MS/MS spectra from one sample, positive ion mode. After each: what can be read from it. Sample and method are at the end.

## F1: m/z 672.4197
184.0731 1.00
86.0968 0.45 = C5H12N+
124.9997 0.21
613.3455 0.16 = C30H55NaO9P+ loss of C3H9N
146.9815 0.11 = C2H5NaO4P+
489.3543 0.11 = C28H50NaO5+
672.4199 0.08 = precursor
67.0548 0.07 = C5H7+
60.0814 0.05 = C3H10N+
71.0735 0.05
109.1012 0.05 = C8H13+
614.3492 0.05
98.9844 0.04
57.0705 0.04
95.0858 0.03
81.0703 0.03
490.3569 0.03
104.1071 0.03
533.3838 0.03
71.0861 0.02
185.0764 0.02
91.0546 0.02
85.1016 0.02
55.0548 0.02
83.0859 0.02
79.0547 0.01
87.0999 0.01
56.0502 0.01
Assignment: Ion formula probably C33H64NNaO9P+. Estimated probability 0.63. Elutes at 187 s.

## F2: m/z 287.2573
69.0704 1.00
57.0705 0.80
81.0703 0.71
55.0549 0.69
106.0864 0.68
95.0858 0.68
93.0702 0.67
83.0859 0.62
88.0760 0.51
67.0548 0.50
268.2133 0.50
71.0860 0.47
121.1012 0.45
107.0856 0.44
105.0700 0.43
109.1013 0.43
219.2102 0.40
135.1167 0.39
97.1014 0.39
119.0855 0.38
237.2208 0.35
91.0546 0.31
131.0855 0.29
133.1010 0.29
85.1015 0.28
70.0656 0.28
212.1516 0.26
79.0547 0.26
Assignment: Small ions: 97.1014 C7H13+, 85.1015 C6H13+, 83.0859 C6H11+, 81.0703 C6H9+, 79.0547 C6H7+, 71.0860 C5H11+, 70.0656 C4H8N+, 69.0704 C5H9+, 67.0548 C5H7+, 57.0705 C4H9+, 55.0549 C4H7+. Formula: undetermined. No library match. Elutes at 189 s.

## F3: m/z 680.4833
184.0731 1.00 = C5H15NO4P+
86.0968 0.29 = C5H12N+
124.9998 0.20 = C2H6O4P+
60.0814 0.06 = C3H10N+
185.0767 0.06
71.0734 0.03
98.9844 0.03
680.4755 0.02
104.1072 0.02
87.1000 0.02
Assignment: Ion formula probably C35H71NO9P+. Class: Glycerophospholipids. Estimated probability 0.68. Elutes at 188 s.

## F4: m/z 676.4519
184.0731 1.00 = C5H15NO4P+
86.0968 0.30 = C5H12N+
124.9998 0.20 = C2H6O4P+
60.0814 0.06 = C3H10N+
185.0766 0.05
71.0735 0.03
676.4512 0.03 = precursor
98.9845 0.03
104.1072 0.02
87.1000 0.01
Assignment: Ion formula probably C35H67NO9P+. Elutes at 189 s.

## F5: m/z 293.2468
81.0703 1.00 = C6H9+
67.0548 0.88 = C5H7+
95.0858 0.83 = C7H11+
109.1014 0.38 = C8H13+
293.2473 0.25 = precursor
123.1168 0.19 = C9H15+
79.0547 0.17 = C6H7+
93.0702 0.16 = C7H9+
261.2201 0.12
137.1325 0.12 = C10H17+
121.1012 0.12 = C9H13+
107.0858 0.11 = C8H11+
55.0550 0.10 = C4H7+
173.1324 0.09
135.1169 0.08 = C10H15+
83.0860 0.08 = C6H11+
69.0705 0.08 = C5H9+
243.2103 0.07 = C18H27+ loss of CH6O2
151.1484 0.07 = C11H19+
96.0891 0.07
131.0853 0.06 = C10H11+
159.1164 0.06 = C12H15+
119.0857 0.06 = C9H11+
91.0545 0.06 = C7H7+
149.1324 0.05 = C11H17+
97.1015 0.05 = C7H13+
82.0737 0.05
147.1165 0.05 = C11H15+
Assignment: Tentatively the lipid FA 18:3 methyl ester (C19H32O2, [M+H]+). Estimated probability 0.84. Elutes at 190 s.

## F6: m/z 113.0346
113.0346 1.00 = precursor
70.0293 0.35 = C3H4NO+ loss of HNCO
96.0083 0.21 = C4H2NO2+ loss of NH3
68.0500 0.08
86.0716 0.06
70.0656 0.06
95.0243 0.04 = C4H3N2O+ loss of H2O
87.0442 0.03
69.0341 0.03
69.0705 0.02
59.0498 0.02
89.0023 0.02
86.0605 0.02
88.0046 0.02
97.0106 0.02
111.0552 0.01
79.0546 0.01
71.0326 0.01
98.0074 0.01
96.0811 0.01
72.0448 0.01
67.0548 0.01
96.0447 0.01
84.0811 0.01
104.0821 0.01
Assignment: Tentatively Uracil, O=c1cc[nH]c(=O)[nH]1 (C4H4N2O2, [M+H]+). Estimated probability 0.55. Elutes at 187 s.
Ranked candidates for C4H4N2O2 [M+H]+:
- 55% Uracil, O=c1cc[nH]c(=O)[nH]1
- 45% other

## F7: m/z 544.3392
184.0731 1.00 = C5H15NO4P+
104.1072 0.56 = C5H14NO+
86.0968 0.42 = C5H12N+
124.9998 0.25 = C2H6O4P+
60.0814 0.15 = C3H10N+
544.3386 0.11 = precursor
361.2729 0.07 = C23H37O3+
487.2794 0.06
98.9845 0.05 = H4O4P+
71.0735 0.05
133.1011 0.05 = C10H13+
146.9815 0.05
91.0546 0.05 = C7H7+
185.0767 0.05
59.0610 0.04
67.0549 0.04
62.0607 0.04
93.0703 0.03
95.0858 0.03
81.0702 0.03
79.0548 0.03
88.0395 0.02
105.0700 0.02
69.0705 0.02
526.3298 0.02
105.1106 0.02
57.0706 0.02
87.1000 0.02
Assignment: Tentatively the lipid LPC 20:4 (C28H50NO7P, [M+H]+). Estimated probability 0.61. Elutes at 193 s.

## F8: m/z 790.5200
184.0731 1.00 = C5H15NO4P+
86.0968 0.30 = C5H12N+
124.9998 0.21 = C2H6O4P+
185.0767 0.08
60.0814 0.06 = C3H10N+
98.9844 0.04
71.0735 0.03
104.1072 0.03
87.1000 0.02
790.5204 0.02 = precursor
186.0776 0.02
651.5309 0.01
Assignment: Ion formula probably C41H77NO11P+. Estimated probability 0.76. Elutes at 190 s.
Ranked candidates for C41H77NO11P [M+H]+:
- 10% CCCCCCCCCCCCCCC(=O)OCC(COP(=O)(O)OCC[N+](C)(C)C)OC(=O)CC=CCC1C(O)CC(O)C1C=CC(O)CCCCC
- 8% CCCCCCCCCCCCCCC(=O)OC(COC(=O)CC=CCC1C(O)CC(O)C1C=CC(O)CCCCC)COP(=O)(O)OCC[N+](C)(C)C
- 5% CCCCCCCCCCCCCCCC(=O)OCC(COP(=O)(O)OCC[N+](C)(C)C)OC(=O)CCCCCCCC(C=CC=O)OC1CCCCO1
- 77% other

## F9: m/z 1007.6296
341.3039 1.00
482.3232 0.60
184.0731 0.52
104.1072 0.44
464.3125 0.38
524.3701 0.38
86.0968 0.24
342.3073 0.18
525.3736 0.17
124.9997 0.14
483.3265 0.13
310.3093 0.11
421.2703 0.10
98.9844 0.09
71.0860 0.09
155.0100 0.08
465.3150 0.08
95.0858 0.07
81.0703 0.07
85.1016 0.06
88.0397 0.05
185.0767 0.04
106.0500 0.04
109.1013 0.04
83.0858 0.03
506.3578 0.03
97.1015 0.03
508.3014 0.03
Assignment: Small ions: 104.1072 C5H14NO+, 95.0858 C7H11+, 88.0397 C3H6NO2+, 86.0968 C5H12N+, 85.1016 C6H13+, 81.0703 C6H9+, 71.0860 C5H11+. Formula: undetermined. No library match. Elutes at 189 s.

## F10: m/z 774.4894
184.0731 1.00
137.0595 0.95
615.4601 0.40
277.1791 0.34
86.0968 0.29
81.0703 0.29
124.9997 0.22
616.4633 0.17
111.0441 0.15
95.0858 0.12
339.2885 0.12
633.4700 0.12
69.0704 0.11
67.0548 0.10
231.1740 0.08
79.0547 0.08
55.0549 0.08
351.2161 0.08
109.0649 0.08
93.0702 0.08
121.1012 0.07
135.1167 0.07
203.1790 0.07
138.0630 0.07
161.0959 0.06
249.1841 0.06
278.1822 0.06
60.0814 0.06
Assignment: Losses from the precursor: C2H8NO4P to 633.4700. Small ions: 135.1167 C10H15+, 121.1012 C9H13+, 95.0858 C7H11+, 93.0702 C7H9+, 86.0968 C5H12N+, 81.0703 C6H9+, 79.0547 C6H7+, 69.0704 C5H9+, 67.0548 C5H7+, 60.0814 C3H10N+, 55.0549 C4H7+. Formula: undetermined. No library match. Elutes at 191 s.

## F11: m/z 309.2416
277.2156 1.00 = C18H29O2+ loss of CH4O
81.0703 0.49 = C6H9+
67.0548 0.44 = C5H7+
93.0701 0.39 = C7H9+
79.0548 0.33 = C6H7+
69.0704 0.32 = C5H9+
95.0858 0.31 = C7H11+
81.0340 0.30 = C5H5O+
151.1115 0.28 = C10H15O+
55.0549 0.28 = C4H7+
179.1430 0.28 = C12H19O+
71.0860 0.25 = C5H11+
107.0856 0.24 = C8H11+
95.0495 0.22 = C6H7O+
91.0546 0.18 = C7H7+
135.1170 0.18 = C10H15+
105.0702 0.16 = C8H9+
278.2189 0.16
99.0806 0.16 = C6H11O+
109.1014 0.16 = C8H13+
133.1010 0.15 = C10H13+
121.1013 0.15 = C9H13+
57.0705 0.15 = C4H9+
83.0857 0.14 = C6H11+
83.0497 0.14 = C5H7O+
76.0219 0.12
97.1015 0.12 = C7H13+
119.0858 0.11 = C9H11+
Assignment: Tentatively the lipid FA 18:3;O methyl ester (C19H32O3, [M+H]+). Estimated probability 0.63. Elutes at 193 s.

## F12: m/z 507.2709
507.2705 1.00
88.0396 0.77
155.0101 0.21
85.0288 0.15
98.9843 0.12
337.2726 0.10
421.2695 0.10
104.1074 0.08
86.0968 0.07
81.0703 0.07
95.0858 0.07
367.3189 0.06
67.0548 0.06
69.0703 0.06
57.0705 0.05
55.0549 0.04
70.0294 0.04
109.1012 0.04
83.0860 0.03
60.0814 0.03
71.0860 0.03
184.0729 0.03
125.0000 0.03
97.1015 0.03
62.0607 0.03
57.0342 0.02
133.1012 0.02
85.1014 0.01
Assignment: Ion formula probably C29H40NaO6+. This ion alone may not settle the call. Elutes at 192 s.

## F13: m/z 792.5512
184.0731 1.00 = C5H15NO4P+
651.5331 0.39
86.0968 0.33 = C5H12N+
124.9998 0.23 = C2H6O4P+
91.0545 0.19 = C7H7+
652.5368 0.16
67.0548 0.16 = C5H7+
57.0705 0.14 = C4H9+
81.0703 0.13 = C6H9+
79.0547 0.12 = C6H7+
185.0767 0.12
95.0858 0.10 = C7H11+
93.0701 0.09 = C7H9+
71.0861 0.09 = C5H11+
105.0700 0.08 = C8H9+
131.0854 0.07 = C10H11+
186.0776 0.06
60.0814 0.06 = C3H10N+
119.0855 0.05 = C9H11+
117.0700 0.05 = C9H9+
85.1016 0.05 = C6H13+
69.0704 0.05 = C5H9+
98.9844 0.05 = H4O4P+
653.5440 0.04
109.1014 0.04 = C8H13+
71.0734 0.04
104.1072 0.03
129.0699 0.03
Assignment: Ion formula probably C45H79NO8P+. Class: Glycerophospholipids. Estimated probability 0.85. Elutes at 187 s.

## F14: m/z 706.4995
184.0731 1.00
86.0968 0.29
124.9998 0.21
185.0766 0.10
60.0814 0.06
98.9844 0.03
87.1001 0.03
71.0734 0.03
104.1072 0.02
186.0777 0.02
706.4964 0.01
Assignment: Small ions: 86.0968 C5H12N+, 60.0814 C3H10N+. Formula: undetermined. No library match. Elutes at 190 s.

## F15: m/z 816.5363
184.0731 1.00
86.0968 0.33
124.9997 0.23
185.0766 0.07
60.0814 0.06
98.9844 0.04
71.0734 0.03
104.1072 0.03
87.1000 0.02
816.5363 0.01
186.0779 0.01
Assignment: Small ions: 86.0968 C5H12N+, 60.0814 C3H10N+. Formula: undetermined. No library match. Elutes at 191 s.

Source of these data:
Organism: Mus musculus
MS platform: Q Exactive Plus
Treatment: infected, carnitine
Health: acute Chagas disease
Method: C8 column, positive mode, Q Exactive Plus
Material: liver
Time: 17 days after infection
Strain: C3H/HeJ
Project: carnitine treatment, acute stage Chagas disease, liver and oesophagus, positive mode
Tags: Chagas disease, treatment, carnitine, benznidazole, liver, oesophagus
